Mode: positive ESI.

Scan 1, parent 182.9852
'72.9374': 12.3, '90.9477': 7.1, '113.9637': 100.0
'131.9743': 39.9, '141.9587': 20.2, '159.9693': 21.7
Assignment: Reads as inorganic or metal-containing ion. Eluted at 0.1 min.

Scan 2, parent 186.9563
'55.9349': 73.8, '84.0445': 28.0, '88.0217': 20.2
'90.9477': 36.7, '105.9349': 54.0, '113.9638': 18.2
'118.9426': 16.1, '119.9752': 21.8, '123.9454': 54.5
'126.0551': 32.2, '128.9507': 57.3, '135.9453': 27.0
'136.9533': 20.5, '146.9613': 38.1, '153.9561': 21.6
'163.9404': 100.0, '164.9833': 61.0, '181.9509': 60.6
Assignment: Reads as inorganic or metal-containing ion. Eluted at 0.1 min.

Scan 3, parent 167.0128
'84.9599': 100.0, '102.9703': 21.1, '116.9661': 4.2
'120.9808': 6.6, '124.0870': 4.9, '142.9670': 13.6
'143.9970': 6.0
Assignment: Probably not a sample metabolite as such: calcium adduct ion, CaC5H7N2O2+. Eluted at 0.1 min.

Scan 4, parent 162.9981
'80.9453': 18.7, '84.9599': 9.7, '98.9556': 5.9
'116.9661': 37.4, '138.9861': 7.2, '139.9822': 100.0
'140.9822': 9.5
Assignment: Reads as inorganic or metal-containing ion. Eluted at 0.1 min.

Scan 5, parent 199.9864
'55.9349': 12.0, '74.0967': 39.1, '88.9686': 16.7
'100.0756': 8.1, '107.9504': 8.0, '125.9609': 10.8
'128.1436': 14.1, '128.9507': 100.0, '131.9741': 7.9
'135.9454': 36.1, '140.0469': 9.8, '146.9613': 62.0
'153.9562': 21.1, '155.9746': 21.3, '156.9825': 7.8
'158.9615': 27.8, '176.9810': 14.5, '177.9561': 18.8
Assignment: Reads as inorganic or metal-containing ion. Eluted at 0.1 min.

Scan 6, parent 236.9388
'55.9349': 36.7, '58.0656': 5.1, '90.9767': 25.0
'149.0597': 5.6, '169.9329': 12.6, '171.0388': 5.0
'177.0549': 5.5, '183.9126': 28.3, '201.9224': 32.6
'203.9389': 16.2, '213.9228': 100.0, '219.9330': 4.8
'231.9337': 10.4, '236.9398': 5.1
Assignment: Reads as inorganic or metal-containing ion. Eluted at 0.1 min.

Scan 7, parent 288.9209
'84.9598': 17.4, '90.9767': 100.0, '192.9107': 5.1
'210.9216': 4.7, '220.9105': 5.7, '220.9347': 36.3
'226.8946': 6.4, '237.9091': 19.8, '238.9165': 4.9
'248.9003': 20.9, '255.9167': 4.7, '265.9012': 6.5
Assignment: Reads as inorganic or metal-containing ion. Eluted at 0.1 min.

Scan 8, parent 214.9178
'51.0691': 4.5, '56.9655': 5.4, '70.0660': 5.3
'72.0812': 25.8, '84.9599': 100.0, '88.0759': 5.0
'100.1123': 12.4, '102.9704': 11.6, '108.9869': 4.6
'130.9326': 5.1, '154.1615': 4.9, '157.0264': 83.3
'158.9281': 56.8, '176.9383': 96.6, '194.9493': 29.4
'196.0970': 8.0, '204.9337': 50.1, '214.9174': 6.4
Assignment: Reads as inorganic or metal-containing ion. Eluted at 0.1 min.

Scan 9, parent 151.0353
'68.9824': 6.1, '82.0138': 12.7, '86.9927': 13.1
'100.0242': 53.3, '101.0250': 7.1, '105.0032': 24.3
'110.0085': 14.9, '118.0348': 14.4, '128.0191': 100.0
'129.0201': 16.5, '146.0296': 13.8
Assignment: Probably not a sample metabolite as such: magnesium adduct ion, MgC5H7N2O2+. Eluted at 0.2 min.

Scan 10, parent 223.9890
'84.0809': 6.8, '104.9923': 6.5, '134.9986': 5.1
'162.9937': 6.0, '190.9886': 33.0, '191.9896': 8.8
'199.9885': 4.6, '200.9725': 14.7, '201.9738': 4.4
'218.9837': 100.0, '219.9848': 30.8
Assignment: Reads as metal adduct ion. Eluted at 0.2 min.

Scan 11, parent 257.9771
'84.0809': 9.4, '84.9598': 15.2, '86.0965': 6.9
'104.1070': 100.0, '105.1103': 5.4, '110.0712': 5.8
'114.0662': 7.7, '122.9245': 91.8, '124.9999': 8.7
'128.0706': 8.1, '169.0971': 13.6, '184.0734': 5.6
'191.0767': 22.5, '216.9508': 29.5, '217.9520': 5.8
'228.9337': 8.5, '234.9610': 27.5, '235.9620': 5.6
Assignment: Reads as inorganic or metal-containing ion. This scan alone may not settle the call. Eluted at 0.2 min.

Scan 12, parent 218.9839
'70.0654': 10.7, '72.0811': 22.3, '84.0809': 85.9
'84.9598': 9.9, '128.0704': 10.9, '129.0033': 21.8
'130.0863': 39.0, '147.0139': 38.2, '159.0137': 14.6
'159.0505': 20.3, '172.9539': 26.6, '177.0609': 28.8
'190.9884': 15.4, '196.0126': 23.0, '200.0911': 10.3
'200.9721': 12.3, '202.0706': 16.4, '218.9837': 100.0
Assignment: Best ion formula, uncertain: C7H4N2NaO3S+. The call may need more than this one scan. Much of the strong signal is not assigned to this ion. Eluted at 0.2 min.

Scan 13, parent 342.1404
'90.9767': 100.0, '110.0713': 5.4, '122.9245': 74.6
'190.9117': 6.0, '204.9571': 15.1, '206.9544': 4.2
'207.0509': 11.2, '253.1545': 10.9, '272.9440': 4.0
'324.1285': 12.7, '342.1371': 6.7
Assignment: Best ion formula, uncertain: C12H24NO10+. This scan alone may not settle the call. Much of the strong signal is not assigned to this ion. Eluted at 0.3 min.

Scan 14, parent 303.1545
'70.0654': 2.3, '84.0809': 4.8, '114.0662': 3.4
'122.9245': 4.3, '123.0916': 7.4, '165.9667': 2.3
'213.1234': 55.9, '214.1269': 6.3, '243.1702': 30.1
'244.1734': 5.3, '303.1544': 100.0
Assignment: Losses from the precursor: C6H12O6 to 123.0916. Candidate ion formulas, none certain: C13H23N2O6+ 0.82. Top candidate: [M+H]+ of C13H22N2O6. Under C13H23N2O6+: assigned ions: 213.1234 C10H17N2O3+, 123.0916 C7H11N2+, 84.0809 C5H10N+, 70.0654 C4H8N+. Eluted at 0.3 min.

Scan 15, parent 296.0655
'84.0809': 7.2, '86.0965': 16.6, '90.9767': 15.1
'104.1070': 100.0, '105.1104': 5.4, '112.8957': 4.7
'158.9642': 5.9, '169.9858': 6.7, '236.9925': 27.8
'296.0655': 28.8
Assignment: Likely Glycero-3-phosphocholine, C[N+](C)(C)CCOP(=O)([O-])OCC(O)CO (C8H20NO6P, [M+K]+). Eluted at 0.3 min.
Annotated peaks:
  84.0809 = C5H10N+
  86.0965 = C5H12N+
  104.1070 = C5H14NO+ choline
  236.9925 = C5H11KO6P+ (*CCOP(=O)([O-])OCC(O)CO)
  296.0655 = C8H20KNO6P+ (precursor)
Structure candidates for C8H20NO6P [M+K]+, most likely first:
  0.88 Glycero-3-phosphocholine, C[N+](C)(C)CCOP(=O)([O-])OCC(O)CO
  0.12 not listed

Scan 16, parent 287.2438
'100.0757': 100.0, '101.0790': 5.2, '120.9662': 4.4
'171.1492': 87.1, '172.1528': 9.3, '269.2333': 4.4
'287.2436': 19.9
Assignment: Likely N1,N12-Diacetylspermine, CC(=O)NCCCNCCCCNCCCNC(C)=O (C14H30N4O2, [M+H]+). Likely class: Carboximidic acids and derivatives. Eluted at 0.3 min.
Annotated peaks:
  100.0757 = C5H10NO+ (*CCCNC(C)=O)
  171.1492 = C9H19N2O+ (*CCCCNCCCNC(C)=O)
  269.2333 = C14H29N4O+
  287.2436 = C14H31N4O2+ (precursor)
Structure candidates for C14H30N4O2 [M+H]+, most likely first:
  0.72 N1,N12-Diacetylspermine, CC(=O)NCCCNCCCCNCCCNC(C)=O
  0.28 not listed

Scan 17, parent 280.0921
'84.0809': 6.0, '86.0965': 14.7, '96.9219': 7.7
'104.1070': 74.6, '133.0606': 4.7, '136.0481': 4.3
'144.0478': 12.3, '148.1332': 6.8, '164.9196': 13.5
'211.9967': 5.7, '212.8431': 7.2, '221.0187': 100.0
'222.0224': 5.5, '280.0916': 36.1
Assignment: Likely Glycero-3-phosphocholine, C[N+](C)(C)CCOP(=O)([O-])OCC(O)CO (C8H20NO6P, [M+Na]+). Likely class: Glycerophospholipids. Eluted at 0.3 min.
Annotated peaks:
  84.0809 = C5H10N+
  86.0965 = C5H12N+
  104.1070 = C5H14NO+ choline
  148.1332 = C7H18NO2+
  221.0187 = C5H11NaO6P+ (*CCOP(=O)([O-])OCC(O)CO)
  280.0916 = C8H20NNaO6P+ (precursor)
Structure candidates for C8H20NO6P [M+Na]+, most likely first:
  0.81 Glycero-3-phosphocholine, C[N+](C)(C)CCOP(=O)([O-])OCC(O)CO
  0.03 beta-glycerylphosphocholine, C[N+](C)(C)CCOP(=O)([O-])OC(CO)CO
  0.16 not listed

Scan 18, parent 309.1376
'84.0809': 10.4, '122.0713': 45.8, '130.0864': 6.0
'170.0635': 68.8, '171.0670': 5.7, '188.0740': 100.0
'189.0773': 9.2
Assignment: Likely Cc1ncc(C[n+]2c(CCO)sc(CCO)c2C)c(N)n1 (C14H21N4O2S, [M]+). Eluted at 0.3 min.
Annotated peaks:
  84.0809 = C5H10N+
  122.0713 = C6H8N3+ (*Cc1cnc(C)nc1N)
  130.0864 = C6H12NO2+
  170.0635 = C8H12NOS+
  188.0740 = C8H14NO2S+
Structure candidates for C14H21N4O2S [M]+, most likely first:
  0.72 Cc1ncc(C[n+]2c(CCO)sc(CCO)c2C)c(N)n1
  0.28 not listed

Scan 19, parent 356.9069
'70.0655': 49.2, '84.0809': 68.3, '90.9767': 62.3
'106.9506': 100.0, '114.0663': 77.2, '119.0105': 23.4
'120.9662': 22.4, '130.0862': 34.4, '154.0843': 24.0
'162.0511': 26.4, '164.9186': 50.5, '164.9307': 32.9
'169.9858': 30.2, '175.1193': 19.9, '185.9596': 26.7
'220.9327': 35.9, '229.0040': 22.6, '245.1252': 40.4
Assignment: Low-mass fragments fit 84.0809 C5H10N+, 70.0655 C4H8N+. Often a marker: 84.0809 (lysine or pipecolate immonium), 70.0655 (proline immonium); isomers are possible. Eluted at 0.3 min.

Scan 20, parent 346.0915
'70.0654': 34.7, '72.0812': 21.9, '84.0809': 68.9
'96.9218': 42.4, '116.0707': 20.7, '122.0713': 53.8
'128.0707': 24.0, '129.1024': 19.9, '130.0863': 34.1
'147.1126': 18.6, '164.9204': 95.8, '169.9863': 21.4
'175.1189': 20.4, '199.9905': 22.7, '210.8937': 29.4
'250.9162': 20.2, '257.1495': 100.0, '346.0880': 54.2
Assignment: Low-mass fragments fit 147.1126 C6H15N2O2+, 116.0707 C5H10NO2+, 84.0809 C5H10N+, 72.0812 C4H10N+, 70.0654 C4H8N+. Often a marker: 84.0809 (lysine or pipecolate immonium), 70.0654 (proline immonium); isomers are possible. Eluted at 0.3 min.

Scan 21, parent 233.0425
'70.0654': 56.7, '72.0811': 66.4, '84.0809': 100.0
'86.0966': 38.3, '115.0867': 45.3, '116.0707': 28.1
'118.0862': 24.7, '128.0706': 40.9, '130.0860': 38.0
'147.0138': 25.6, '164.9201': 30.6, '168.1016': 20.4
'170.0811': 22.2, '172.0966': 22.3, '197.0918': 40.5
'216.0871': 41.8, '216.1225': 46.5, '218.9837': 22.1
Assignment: Low-mass fragments fit 116.0707 C5H10NO2+, 84.0809 C5H10N+, 72.0811 C4H10N+, 70.0654 C4H8N+. Often a marker: 84.0809 (lysine or pipecolate immonium), 70.0654 (proline immonium); isomers are possible. Eluted at 0.3 min.

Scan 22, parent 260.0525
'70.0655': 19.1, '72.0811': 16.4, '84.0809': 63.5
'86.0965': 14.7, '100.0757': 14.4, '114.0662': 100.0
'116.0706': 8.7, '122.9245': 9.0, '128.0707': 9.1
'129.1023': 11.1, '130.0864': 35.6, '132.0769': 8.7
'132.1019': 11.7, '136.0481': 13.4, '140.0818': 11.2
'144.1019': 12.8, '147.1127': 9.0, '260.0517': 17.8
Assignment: Low-mass fragments fit 116.0706 C5H10NO2+, 72.0811 C4H10N+, 70.0655 C4H8N+. Often a marker: 70.0655 (proline immonium); isomers are possible. Candidate ion formulas, none certain: C9H14N3O2S2+ 0.12. Eluted at 0.3 min.

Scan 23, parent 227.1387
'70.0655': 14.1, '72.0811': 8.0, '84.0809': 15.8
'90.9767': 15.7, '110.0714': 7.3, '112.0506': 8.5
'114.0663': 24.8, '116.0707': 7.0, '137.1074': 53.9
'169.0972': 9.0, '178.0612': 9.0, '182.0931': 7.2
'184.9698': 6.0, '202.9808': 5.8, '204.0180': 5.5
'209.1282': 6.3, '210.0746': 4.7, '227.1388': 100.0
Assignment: Ion C11H19N2O3+, likely [M+H]+ of C11H18N2O3; structure open. This scan alone may not settle the call. Eluted at 0.3 min.
Annotated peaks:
  70.0655 = C4H8N+
  72.0811 = C4H10N+
  84.0809 = C5H10N+
  137.1074 = C8H13N2+
  169.0972 = C8H13N2O2+
  182.0931 = C10H14O3+•
  209.1282 = C11H17N2O2+
  227.1388 = C11H19N2O3+ (precursor)

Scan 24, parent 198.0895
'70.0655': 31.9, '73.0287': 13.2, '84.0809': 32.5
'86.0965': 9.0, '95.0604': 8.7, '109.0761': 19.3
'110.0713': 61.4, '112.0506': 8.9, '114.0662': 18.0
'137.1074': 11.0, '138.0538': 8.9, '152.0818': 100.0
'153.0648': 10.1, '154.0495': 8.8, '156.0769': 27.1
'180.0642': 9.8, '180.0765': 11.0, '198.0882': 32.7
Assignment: Low-mass fragments fit 86.0965 C5H12N+, 84.0809 C5H10N+, 73.0287 C3H5O2+, 70.0655 C4H8N+. Often a marker: 84.0809 (lysine or pipecolate immonium), 70.0655 (proline immonium); isomers are possible. Eluted at 0.3 min.

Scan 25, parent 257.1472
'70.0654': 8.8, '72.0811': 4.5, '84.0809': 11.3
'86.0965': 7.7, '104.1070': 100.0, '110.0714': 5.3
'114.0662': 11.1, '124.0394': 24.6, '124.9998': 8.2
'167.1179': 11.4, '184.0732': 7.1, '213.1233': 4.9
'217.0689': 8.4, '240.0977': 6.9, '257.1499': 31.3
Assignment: Ion C10H22N2NaO4+, likely [M+Na]+ of C10H22N2O4; structure open. Another ion of the same compound would help confirm this. Eluted at 0.3 min.
Annotated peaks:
  70.0654 = C4H8N+
  72.0811 = C4H10N+
  84.0809 = C5H10N+
  86.0965 = C5H12N+
  104.1070 = C5H14NO+
  124.0394 = C6H6NO2+
  167.1179 = C9H15N2O+
  257.1499 = C10H22N2NaO4+ (precursor)

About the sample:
Species: Mus musculus
Acquired on: Q Exactive
Preparation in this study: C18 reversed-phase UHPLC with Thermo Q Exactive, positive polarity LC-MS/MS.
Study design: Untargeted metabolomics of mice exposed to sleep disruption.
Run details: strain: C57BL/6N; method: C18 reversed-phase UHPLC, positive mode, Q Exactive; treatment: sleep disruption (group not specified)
Project: ONR MouseStudy
MassIVE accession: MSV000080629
